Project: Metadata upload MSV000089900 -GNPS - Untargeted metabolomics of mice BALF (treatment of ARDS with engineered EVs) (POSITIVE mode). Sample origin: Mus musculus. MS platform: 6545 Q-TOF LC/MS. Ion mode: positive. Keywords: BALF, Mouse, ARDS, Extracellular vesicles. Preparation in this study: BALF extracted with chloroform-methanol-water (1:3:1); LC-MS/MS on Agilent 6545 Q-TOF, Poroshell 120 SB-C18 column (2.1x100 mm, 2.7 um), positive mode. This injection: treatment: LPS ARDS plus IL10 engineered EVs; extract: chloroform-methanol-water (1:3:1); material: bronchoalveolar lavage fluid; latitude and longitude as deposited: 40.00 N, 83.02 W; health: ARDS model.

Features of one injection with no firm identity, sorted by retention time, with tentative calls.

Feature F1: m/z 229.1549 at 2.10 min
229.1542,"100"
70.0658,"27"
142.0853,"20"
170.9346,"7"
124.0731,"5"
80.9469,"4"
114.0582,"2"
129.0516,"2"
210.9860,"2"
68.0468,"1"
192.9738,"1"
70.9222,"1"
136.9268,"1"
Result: Composition C11H21N2O3+; not identified further. A better scan would help confirm this.
Chance of each structure for C11H20N2O3 [M]+: Tmap, CC(C(=O)N1CCCC1C(=O)[O-])[N+](C)(C)C 30%; other 70%
Peaks: 70.0658: C4H8N+; 142.0853: C7H12NO2+ (C4H9NO lost); 229.1542: C11H21N2O3+ precursor

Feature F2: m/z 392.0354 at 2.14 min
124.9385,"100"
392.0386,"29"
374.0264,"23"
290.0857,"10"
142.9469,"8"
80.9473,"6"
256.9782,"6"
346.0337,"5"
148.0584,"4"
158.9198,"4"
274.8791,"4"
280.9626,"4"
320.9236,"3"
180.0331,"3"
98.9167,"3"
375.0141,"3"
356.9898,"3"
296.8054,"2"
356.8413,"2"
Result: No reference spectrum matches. No confident formula.

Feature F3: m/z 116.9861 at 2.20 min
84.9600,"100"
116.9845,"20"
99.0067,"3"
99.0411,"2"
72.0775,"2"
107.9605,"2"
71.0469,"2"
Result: Probably not a sample metabolite as such: calcium adduct ion, CaC2H5O3+.

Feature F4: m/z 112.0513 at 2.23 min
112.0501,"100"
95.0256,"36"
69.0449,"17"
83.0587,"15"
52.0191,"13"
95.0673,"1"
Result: Composition C4H6N3O+; not identified further. A better scan would help confirm this.

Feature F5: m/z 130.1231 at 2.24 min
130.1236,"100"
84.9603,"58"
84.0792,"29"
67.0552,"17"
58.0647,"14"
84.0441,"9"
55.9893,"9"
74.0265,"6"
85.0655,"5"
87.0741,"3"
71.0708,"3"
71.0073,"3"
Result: C7H16NO+; most likely C7H15NO as [M+H]+. No structure assigned.

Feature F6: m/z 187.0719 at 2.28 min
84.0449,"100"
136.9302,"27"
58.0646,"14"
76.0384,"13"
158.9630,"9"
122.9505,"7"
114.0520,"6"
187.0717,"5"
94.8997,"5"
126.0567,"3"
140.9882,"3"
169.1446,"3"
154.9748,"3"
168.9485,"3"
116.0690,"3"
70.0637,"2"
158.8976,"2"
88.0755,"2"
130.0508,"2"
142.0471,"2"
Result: Best ion formula, uncertain: C7H11N2O4+. This spectrum alone may not be enough to confirm it.
Chance of each structure for C7H10N2O4 [M+H]+: NCC(=O)N1C(=O)CCC1C(=O)O (in silico) 10%; Pyroglutamylglycine, O=C(O)CNC(=O)C1CCC(O)=N1 4%; other 86%
Peaks: 58.0646: C3H8N+; 76.0384: C2H6NO2+; 84.0449: C4H6NO+; 187.0717: C7H11N2O4+ precursor

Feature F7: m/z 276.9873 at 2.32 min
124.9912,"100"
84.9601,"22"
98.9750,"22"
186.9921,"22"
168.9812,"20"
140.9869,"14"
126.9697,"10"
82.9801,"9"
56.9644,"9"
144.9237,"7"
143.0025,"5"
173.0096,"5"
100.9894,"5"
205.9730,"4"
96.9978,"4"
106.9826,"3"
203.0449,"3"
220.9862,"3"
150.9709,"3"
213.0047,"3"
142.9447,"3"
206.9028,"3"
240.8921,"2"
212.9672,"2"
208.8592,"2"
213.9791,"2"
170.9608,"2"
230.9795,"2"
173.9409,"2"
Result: Reads as inorganic or metal-containing ion.

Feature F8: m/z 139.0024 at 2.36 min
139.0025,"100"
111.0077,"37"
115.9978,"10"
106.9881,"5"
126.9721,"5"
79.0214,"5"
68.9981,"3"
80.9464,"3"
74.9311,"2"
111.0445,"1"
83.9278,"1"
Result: Best ion formula, uncertain: C6H3O4+.
Chance of each structure for C6H2O4 [M+H]+: 2-[2-(2-oxoethenoxy)ethynoxy]ethenone, O=C=COC#COC=C=O 17%; hexa-1,5-diene-1,3,4,6-tetrone, O=C=CC(=O)C(=O)C=C=O 9%; other 74%
Peaks: 68.9981: C3HO2+ (C3H2O2 lost); 111.0077: C5H3O3+ (CO lost); 139.0025: C6H3O4+ precursor
